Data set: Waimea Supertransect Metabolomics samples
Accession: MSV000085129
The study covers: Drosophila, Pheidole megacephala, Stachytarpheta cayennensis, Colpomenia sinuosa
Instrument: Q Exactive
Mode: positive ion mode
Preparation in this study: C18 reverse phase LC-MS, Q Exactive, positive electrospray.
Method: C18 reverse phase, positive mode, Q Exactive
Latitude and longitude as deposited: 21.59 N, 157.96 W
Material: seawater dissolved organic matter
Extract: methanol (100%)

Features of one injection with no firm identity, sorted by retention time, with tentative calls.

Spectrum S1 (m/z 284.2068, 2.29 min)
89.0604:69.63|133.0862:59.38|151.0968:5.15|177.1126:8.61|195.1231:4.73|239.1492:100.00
[M+NH4]+ of C12H26O6; best candidate, uncertain: 3,6,9,12,15-Pentaoxaheptadecan-1-ol, CCOCCOCCOCCOCCOCCO. Estimated probability 0.55.
Peak formulas, by exact mass: 239.1492 C10H23O6+ (loss of C2H7N); 195.1231 C8H19O5+ (loss of C4H11NO); 151.0968 C6H15O4+; 133.0862 C6H13O3+; 89.0604 C4H9O2+
Candidates for C12H26O6 [M+NH4]+, with the chance of each: 3,6,9,12,15-Pentaoxaheptadecan-1-ol, CCOCCOCCOCCOCCOCCO 55%; not listed 45%

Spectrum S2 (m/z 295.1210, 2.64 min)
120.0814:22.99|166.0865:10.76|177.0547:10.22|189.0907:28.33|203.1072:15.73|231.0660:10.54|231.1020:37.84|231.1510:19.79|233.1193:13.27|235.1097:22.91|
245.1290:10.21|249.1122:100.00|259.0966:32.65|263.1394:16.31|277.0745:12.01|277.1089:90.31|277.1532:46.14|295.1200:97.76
Small ions: 120.0814 C8H10N+. Commonly read as 120.0814 (phenylalanine immonium), though other structures fit. No formula scored well. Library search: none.

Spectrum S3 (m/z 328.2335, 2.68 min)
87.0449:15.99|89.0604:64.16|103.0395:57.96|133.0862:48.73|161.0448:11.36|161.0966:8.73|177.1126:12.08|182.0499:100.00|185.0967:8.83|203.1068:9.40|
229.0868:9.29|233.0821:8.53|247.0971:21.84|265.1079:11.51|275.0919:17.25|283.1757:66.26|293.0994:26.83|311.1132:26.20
C14H34NO7+; most likely C14H30O7 as [M+NH4]+. No structure assigned. A better scan would help confirm this. Estimated probability 0.87.
Peak formulas, by exact mass: 283.1757 C12H27O7+ (loss of C2H7N); 177.1126 C8H17O4+; 161.0966 C11H13O+; 161.0448 C6H9O5+; 133.0862 C6H13O3+; 103.0395 C4H7O3+; 89.0604 C4H9O2+; 87.0449 C4H7O2+

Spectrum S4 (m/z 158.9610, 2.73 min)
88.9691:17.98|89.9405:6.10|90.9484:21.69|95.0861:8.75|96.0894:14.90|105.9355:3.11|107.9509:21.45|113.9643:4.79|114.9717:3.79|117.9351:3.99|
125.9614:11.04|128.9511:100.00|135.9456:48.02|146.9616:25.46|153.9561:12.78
Reads as inorganic or metal-containing ion. Estimated probability 0.80.

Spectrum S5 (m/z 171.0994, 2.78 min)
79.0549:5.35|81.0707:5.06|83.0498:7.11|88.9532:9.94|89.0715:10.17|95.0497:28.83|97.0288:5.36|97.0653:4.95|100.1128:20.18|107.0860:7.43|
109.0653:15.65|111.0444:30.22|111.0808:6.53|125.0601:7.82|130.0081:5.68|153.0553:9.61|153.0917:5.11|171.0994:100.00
Small ions: 97.0653 C6H9O+, 95.0497 C6H7O+. No formula scored well. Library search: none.

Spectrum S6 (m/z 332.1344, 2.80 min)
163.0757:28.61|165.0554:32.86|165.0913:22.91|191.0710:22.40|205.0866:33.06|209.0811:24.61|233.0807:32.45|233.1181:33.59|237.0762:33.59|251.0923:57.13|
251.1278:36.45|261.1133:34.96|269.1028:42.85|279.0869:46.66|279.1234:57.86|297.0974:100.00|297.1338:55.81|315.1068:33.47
C14H22NO8+; most likely C14H18O8 as [M+NH4]+. No structure assigned. Estimated probability 0.89.
Peak formulas, by exact mass: 297.0974 C14H17O7+ (loss of H2O + NH3); 279.0869 C14H15O6+ (loss of 2 H2O + NH3); 269.1028 C13H17O6+ (loss of CH5NO2); 251.0923 C13H15O5+ (loss of CH7NO3); 237.0762 C12H13O5+ (loss of C2H9NO3); 233.0807 C13H13O4+ (loss of CH9NO4); 209.0811 C11H13O4+; 205.0866 C12H13O3+; 191.0710 C11H11O3+; 165.0913 C10H13O2+; 165.0554 C9H9O3+; 163.0757 C10H11O2+

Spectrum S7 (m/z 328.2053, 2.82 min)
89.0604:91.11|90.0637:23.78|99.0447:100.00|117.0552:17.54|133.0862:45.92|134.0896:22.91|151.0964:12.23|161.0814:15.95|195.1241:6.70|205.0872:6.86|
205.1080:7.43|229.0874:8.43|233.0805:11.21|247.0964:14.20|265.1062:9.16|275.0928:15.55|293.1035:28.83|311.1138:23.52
[M+H]+ of C14H30O8, probably heptaethylene glycol, OCCOCCOCCOCCOCCOCCOCCO. Likely class: Organooxygen compounds. The selected precursor is its M+1 isotope peak. Estimated probability 0.88.

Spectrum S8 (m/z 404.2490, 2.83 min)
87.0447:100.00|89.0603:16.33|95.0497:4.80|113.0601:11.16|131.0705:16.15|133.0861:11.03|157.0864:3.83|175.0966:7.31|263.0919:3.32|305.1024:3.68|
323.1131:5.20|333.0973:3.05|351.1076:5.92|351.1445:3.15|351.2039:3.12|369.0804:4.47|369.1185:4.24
Small ions: 89.0603 C4H9O2+, 87.0447 C4H7O2+. Commonly read as 89.0603 (polyethylene glycol unit), though other structures fit. No formula scored well. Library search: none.

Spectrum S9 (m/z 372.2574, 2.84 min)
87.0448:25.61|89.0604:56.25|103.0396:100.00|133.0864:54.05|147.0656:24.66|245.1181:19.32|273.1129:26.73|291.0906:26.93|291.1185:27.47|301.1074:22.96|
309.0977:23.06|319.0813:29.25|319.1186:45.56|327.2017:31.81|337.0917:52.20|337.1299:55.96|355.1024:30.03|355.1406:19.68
C16H38NO8+; most likely C16H34O8 as [M+NH4]+. No structure assigned. Some main peaks are unassigned, so the spectrum may be mixed.

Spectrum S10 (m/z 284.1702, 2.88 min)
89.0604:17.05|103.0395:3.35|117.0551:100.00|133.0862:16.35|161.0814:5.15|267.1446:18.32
[M+NH4]+ of C11H22O7; best candidate, uncertain: COC(=O)COCCOCCOCCOCCO. Estimated probability 0.69.
Peak formulas, by exact mass: 267.1446 C11H23O7+ (loss of NH3); 133.0862 C6H13O3+; 117.0551 C5H9O3+; 89.0604 C4H9O2+
Candidates for C11H22O7 [M+NH4]+, with the chance of each: COC(=O)COCCOCCOCCOCCO 69%; not listed 31%

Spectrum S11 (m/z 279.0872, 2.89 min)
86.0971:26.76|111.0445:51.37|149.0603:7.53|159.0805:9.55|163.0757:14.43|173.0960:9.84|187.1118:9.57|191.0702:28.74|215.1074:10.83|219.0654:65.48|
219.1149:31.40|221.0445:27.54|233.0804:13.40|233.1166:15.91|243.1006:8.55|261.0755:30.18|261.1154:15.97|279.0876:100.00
Small ions: 86.0971 C5H12N+. Commonly read as 86.0971 (leucine or isoleucine immonium), though other structures fit. No formula scored well. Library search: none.

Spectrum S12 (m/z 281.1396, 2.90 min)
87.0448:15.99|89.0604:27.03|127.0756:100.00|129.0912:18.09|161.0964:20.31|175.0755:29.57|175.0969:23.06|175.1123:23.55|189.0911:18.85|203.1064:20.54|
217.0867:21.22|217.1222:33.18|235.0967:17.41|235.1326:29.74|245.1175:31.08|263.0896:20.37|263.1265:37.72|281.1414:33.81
C15H21O5+; most likely C15H20O5 as [M+H]+. No structure assigned. Estimated probability 0.70.
Peak formulas, by exact mass: 281.1414 C15H21O5+ (precursor); 245.1175 C15H17O3+ (loss of 2 H2O); 235.0967 C13H15O4+ (loss of C2H6O); 217.1222 C14H17O2+ (loss of CH2O2 + H2O); 217.0867 C13H13O3+ (loss of C2H8O2); 189.0911 C12H13O2+ (loss of C3H8O3); 175.1123 C12H15O+; 175.0969 C8H15O4+; 175.0755 C11H11O2+; 161.0964 C11H13O+; 129.0912 C7H13O2+; 127.0756 C7H11O2+; 89.0604 C4H9O2+; 87.0448 C4H7O2+

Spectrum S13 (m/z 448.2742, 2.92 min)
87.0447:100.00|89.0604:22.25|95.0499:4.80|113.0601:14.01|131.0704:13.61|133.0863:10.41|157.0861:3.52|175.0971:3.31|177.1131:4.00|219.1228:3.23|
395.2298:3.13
Tentative composition C18H42NO11+. Estimated probability 0.66.
Peak formulas, by exact mass: 133.0863 C6H13O3+; 131.0704 C6H11O3+; 113.0601 C6H9O2+; 95.0499 C6H7O+; 89.0604 C4H9O2+; 87.0447 C4H7O2+

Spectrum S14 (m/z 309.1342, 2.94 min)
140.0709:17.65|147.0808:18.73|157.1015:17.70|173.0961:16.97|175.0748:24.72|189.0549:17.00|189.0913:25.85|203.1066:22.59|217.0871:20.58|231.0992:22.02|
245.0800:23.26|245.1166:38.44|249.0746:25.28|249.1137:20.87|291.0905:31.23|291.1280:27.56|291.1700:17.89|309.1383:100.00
Likely calcium adduct ion: CaC13H26O4Na+. Estimated probability 0.61.

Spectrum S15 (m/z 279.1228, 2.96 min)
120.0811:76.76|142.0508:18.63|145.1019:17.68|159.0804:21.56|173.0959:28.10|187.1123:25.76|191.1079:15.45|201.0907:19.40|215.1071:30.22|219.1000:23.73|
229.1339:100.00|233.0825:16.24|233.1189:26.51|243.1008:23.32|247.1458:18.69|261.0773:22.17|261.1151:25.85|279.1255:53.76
Losses from the precursor: CH2O2 to 233.1189, C2H6O to 233.0825, CH2O2 + H2O to 215.1071. Small ions: 145.1019 C11H13+, 142.0508 C6H8NO3+, 120.0811 C8H10N+. Commonly read as 120.0811 (phenylalanine immonium), though other structures fit. No formula scored well. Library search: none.

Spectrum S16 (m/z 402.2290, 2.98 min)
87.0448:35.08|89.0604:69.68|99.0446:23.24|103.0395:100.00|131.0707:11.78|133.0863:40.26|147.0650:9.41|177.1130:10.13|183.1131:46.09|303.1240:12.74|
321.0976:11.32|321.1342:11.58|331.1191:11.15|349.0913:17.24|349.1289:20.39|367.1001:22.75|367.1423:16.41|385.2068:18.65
Small ions: 103.0395 C4H7O3+, 89.0604 C4H9O2+, 87.0448 C4H7O2+. Commonly read as 89.0604 (polyethylene glycol unit), though other structures fit. No formula scored well. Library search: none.

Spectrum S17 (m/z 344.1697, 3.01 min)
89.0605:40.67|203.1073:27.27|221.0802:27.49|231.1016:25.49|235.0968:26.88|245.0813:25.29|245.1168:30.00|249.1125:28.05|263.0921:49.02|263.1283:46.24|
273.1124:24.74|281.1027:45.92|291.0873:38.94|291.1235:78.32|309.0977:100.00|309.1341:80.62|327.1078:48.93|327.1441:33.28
C16H26NO7+; most likely C16H22O7 as [M+NH4]+. No structure assigned. Estimated probability 0.97.
Peak formulas, by exact mass: 327.1441 C16H23O7+ (loss of NH3); 309.1341 C16H21O6+ (loss of H2O + NH3); 291.1235 C16H19O5+ (loss of 2 H2O + NH3); 281.1027 C14H17O6+ (loss of C2H9NO); 273.1124 C16H17O4+ (loss of H9NO3); 263.1283 C15H19O4+ (loss of CH7NO3); 263.0921 C14H15O5+ (loss of C2H11NO2); 249.1125 C14H17O4+ (loss of C2H9NO3); 245.0813 C14H13O4+ (loss of C2H13NO3); 235.0968 C13H15O4+; 231.1016 C14H15O3+; 203.1073 C13H15O2+; 89.0605 C4H9O2+

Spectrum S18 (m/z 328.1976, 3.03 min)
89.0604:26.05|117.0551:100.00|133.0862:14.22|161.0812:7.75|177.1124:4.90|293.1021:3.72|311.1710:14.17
Tentatively COC(=O)COCCOCCOCCOCCOCCO or a related isomer (C13H26O8, [M+NH4]+). A better scan would help confirm this. Estimated probability 0.51.
Peak formulas, by exact mass: 311.1710 C13H27O8+ (loss of NH3); 177.1124 C8H17O4+; 161.0812 C7H13O4+; 133.0862 C6H13O3+; 117.0551 C5H9O3+; 89.0604 C4H9O2+
Candidates for C13H26O8 [M+NH4]+, with the chance of each: COC(=O)COCCOCCOCCOCCOCCO 19%; not listed 81%

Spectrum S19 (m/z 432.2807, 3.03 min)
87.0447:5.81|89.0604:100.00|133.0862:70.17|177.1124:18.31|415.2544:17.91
[M+NH4]+ of C18H38O10, probably Nonaethylene glycol, OCCOCCOCCOCCOCCOCCOCCOCCOCCO. Estimated probability 0.88.
Peak formulas, by exact mass: 415.2544 C18H39O10+ (loss of NH3); 177.1124 C8H17O4+ (*CCOCCOCCOCCO); 133.0862 C6H13O3+ (*CCOCCOCCO); 89.0604 C4H9O2+ (*CCOCCO); 87.0447 C4H7O2+
Candidates for C18H38O10 [M+NH4]+, with the chance of each: Nonaethylene glycol, OCCOCCOCCOCCOCCOCCOCCOCCOCCO 88%; not listed 12%

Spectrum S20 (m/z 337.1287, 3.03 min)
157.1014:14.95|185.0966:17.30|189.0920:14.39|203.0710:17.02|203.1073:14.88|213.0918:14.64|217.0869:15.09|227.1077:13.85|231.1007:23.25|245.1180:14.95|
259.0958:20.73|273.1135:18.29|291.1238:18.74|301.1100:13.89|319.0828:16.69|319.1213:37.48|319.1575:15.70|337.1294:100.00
The ion is C17H21O7+. Estimated probability 0.99.
Peak formulas, by exact mass: 337.1294 C17H21O7+ (precursor); 301.1100 C17H17O5+ (loss of 2 H2O); 291.1238 C16H19O5+ (loss of CH2O2); 273.1135 C16H17O4+ (loss of CH2O2 + H2O); 245.1180 C15H17O3+ (loss of C2H4O4); 227.1077 C15H15O2+; 217.0869 C13H13O3+; 213.0918 C14H13O2+; 203.1073 C13H15O2+; 203.0710 C12H11O3+; 189.0920 C12H13O2+; 185.0966 C13H13O+; 157.1014 C12H13+

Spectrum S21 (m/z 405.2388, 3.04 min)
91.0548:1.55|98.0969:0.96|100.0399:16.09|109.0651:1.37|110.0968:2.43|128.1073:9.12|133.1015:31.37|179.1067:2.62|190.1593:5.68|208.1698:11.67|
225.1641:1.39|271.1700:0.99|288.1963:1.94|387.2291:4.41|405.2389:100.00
Tentative composition C22H33N2O5+. Estimated probability 0.65.
Peak formulas, by exact mass: 405.2389 C22H33N2O5+ (precursor); 387.2291 C22H31N2O4+ (loss of H2O); 288.1963 C18H26NO2+; 225.1641 C17H21+; 208.1698 C13H22NO+; 190.1593 C13H20N+; 179.1067 C11H15O2+; 133.1015 C10H13+; 128.1073 C7H14NO+; 110.0968 C7H12N+; 109.0651 C7H9O+; 100.0399 C4H6NO2+; 91.0548 C7H7+

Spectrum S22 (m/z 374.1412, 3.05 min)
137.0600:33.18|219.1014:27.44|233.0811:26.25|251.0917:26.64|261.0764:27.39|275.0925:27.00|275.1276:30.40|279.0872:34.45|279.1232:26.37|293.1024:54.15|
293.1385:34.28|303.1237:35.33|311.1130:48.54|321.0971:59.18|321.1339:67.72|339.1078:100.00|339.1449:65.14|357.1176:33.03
Tentative composition C14H25NNaO9+. Another ion of the same compound would help confirm this. Estimated probability 0.84.
Peak formulas, by exact mass: 357.1176 C14H22NaO9+ (loss of NH3); 311.1130 C13H20NaO7+ (loss of CH5NO2); 279.1232 C13H20NaO5+ (loss of CH5NO4); 279.0872 C14H15O6+ (loss of H10NNaO3); 251.0917 C13H15O5+; 233.0811 C13H13O4+; 137.0600 C8H9O2+

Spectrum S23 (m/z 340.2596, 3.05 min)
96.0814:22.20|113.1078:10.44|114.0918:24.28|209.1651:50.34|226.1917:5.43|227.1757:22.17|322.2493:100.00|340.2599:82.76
[M+H]+ of C18H33N3O3, probably O=C1CCCCCNC(=O)CCCCCNC(=O)CCCCCN1. Estimated probability 0.75.
Peak formulas, by exact mass: 340.2599 C18H34N3O3+ (precursor); 322.2493 C18H32N3O2+ (loss of H2O); 227.1757 C12H23N2O2+; 226.1917 C12H24N3O+; 209.1651 C12H21N2O+; 114.0918 C6H12NO+; 113.1078 C6H13N2+; 96.0814 C6H10N+
Candidates for C18H33N3O3 [M+H]+, with the chance of each: O=C1CCCCCNC(=O)CCCCCNC(=O)CCCCCN1 75%; not listed 25%

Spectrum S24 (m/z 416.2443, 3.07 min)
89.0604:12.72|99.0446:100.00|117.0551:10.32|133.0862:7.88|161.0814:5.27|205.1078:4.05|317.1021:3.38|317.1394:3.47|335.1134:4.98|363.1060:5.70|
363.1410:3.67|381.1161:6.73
Tentative composition C24H34NO5+. This spectrum alone may not be enough to confirm it. Estimated probability 0.52.
Peak formulas, by exact mass: 205.1078 C9H17O5+; 161.0814 C7H13O4+; 117.0551 C5H9O3+; 99.0446 C5H7O2+

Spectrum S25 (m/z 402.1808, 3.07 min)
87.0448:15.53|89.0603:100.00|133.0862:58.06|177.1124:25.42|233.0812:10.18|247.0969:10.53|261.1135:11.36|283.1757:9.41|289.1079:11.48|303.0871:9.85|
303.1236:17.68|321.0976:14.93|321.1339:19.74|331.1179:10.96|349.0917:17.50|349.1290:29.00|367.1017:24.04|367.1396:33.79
Small ions: 89.0603 C4H9O2+, 87.0448 C4H7O2+. Commonly read as 89.0603 (polyethylene glycol unit), though other structures fit. No formula scored well. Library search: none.
